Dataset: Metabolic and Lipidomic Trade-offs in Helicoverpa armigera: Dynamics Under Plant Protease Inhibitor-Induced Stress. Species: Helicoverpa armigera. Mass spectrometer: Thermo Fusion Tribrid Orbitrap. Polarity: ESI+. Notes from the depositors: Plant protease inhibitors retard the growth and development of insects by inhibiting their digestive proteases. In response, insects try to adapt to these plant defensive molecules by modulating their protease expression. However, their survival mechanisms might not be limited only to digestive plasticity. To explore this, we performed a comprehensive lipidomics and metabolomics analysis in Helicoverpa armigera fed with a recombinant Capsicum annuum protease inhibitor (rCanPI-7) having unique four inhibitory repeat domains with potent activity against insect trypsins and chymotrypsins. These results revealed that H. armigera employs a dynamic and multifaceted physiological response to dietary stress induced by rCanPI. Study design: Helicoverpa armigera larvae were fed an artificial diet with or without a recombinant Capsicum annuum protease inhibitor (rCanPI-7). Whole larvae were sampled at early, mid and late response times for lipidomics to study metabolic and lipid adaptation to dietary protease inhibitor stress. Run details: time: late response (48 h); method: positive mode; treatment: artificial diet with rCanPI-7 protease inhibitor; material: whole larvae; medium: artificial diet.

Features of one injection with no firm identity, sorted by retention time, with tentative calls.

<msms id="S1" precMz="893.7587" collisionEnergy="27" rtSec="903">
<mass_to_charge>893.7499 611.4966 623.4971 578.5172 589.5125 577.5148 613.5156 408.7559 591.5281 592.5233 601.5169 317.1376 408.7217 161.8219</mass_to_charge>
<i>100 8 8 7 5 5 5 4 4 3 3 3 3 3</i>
<ion>"C56H102NaO6+ precursor" "C38H68NaO4+" "C39H68NaO4+" "" "C36H70NaO4+" "" "" "" "C36H72NaO4+" "" "C39H69O4+" "" "" ""</ion>
</msms>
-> C56H102NaO6+; most likely C56H102O6 as [M+Na]+. No structure assigned. This scan alone may not settle the call.

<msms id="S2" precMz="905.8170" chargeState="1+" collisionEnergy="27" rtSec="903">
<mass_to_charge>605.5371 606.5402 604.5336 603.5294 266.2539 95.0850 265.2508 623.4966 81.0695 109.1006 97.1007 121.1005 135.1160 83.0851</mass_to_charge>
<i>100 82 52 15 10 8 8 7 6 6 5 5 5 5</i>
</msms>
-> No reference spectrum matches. No formula scored well. Small ions: 109.1006 C8H13+, 95.0850 C7H11+, 81.0695 C6H9+.

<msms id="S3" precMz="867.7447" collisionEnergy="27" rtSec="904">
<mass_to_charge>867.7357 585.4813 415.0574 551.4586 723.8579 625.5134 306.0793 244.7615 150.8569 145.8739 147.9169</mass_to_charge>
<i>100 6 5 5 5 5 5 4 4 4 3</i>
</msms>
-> Best ion formula, uncertain: C54H100NaO6+. Another ion of the same compound would help confirm this.
